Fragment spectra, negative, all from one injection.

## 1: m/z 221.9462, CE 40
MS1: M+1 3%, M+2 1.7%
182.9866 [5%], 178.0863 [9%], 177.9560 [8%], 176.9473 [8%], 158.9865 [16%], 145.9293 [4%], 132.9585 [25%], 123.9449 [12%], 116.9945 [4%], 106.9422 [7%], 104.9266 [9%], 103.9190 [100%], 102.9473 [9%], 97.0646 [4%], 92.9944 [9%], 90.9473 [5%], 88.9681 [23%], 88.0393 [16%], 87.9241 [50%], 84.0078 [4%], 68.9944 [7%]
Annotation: Reads as inorganic or metal-containing ion. Confidence 0.80. It comes off at 322 s.

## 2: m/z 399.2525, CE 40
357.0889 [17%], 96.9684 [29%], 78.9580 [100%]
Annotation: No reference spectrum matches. Tentative formulas, best first: C18H40O7P-, score 0.37. The spectrum may be mixed. It comes off at 322 s.

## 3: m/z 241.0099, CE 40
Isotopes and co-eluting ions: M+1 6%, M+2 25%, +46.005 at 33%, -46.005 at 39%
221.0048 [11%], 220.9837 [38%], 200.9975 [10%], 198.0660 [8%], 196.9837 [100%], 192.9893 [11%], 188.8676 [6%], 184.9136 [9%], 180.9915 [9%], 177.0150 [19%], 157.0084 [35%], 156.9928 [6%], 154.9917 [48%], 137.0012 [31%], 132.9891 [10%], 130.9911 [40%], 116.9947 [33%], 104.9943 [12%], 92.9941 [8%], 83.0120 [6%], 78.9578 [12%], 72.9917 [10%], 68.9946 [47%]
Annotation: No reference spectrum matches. No formula scored well. Neutral losses: C6H10O5 to 78.9578. It comes off at 322 s.

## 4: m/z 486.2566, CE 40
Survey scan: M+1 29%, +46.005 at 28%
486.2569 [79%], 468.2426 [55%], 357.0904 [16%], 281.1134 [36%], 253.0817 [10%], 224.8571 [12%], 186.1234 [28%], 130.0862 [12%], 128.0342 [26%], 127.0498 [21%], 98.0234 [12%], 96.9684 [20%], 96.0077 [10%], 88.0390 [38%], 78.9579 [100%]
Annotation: Ion C21H36N5O8-, likely [M-H]- of C21H37N5O8; structure open. This scan alone may not settle the call. Confidence 0.92. It comes off at 322 s.
Assigned peaks: 88.0390 = C3H6NO2- | 96.0077 = C4H2NO2- | 98.0234 = C4H4NO2- | 127.0498 = C5H7N2O2- | 128.0342 = C5H6NO3- | 130.0862 = C6H12NO2- | 186.1234 = C8H16N3O2- | 253.0817 = C11H13N2O5- | 281.1134 = C13H17N2O5- | 468.2426 = C21H34N5O7- (loss of H2O) | 486.2569 = precursor

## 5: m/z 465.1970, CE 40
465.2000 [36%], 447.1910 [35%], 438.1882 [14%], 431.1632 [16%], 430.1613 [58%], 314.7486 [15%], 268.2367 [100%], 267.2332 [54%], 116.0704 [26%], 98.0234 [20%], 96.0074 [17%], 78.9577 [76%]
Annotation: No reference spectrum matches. No formula scored well. It comes off at 322 s.

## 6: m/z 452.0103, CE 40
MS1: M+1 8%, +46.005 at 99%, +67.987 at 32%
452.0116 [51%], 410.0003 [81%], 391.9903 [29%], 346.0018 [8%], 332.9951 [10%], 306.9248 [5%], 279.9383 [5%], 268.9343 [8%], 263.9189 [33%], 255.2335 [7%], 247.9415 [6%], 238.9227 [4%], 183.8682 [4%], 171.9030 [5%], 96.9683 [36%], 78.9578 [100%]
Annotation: Reads as inorganic or metal-containing ion. Confidence 0.80. It comes off at 323 s.

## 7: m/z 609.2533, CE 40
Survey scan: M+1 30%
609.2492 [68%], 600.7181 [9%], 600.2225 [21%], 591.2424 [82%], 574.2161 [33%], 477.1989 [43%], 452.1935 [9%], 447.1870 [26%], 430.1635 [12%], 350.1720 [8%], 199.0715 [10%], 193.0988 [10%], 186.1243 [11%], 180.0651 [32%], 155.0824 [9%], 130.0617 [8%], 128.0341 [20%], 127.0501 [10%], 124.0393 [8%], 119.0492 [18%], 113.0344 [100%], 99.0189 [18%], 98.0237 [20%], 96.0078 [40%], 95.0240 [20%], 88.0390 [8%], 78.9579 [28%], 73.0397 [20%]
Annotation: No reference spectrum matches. No formula scored well. Neutral losses: H2O to 591.2424. It comes off at 323 s.

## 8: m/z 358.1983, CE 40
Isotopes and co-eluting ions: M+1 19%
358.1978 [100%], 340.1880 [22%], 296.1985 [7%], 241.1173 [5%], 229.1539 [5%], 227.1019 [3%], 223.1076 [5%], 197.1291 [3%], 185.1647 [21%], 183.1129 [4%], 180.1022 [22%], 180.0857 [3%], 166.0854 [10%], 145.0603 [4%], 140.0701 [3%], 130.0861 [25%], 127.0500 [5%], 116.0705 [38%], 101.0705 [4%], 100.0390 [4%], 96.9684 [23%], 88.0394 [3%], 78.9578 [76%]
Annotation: Ion C16H28N3O6-, likely [M-H]- of C16H29N3O6; structure open. It comes off at 324 s.

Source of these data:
Organism: Edwardsiella tarda
Instrument: Agilent 6470A
Time: 5 h
Treatment: control (no arginine)
Material: Bacterial cells
Medium: M9 minimal medium
Strain: ATCC 15947
Run details: sample source: Wild-type
Study: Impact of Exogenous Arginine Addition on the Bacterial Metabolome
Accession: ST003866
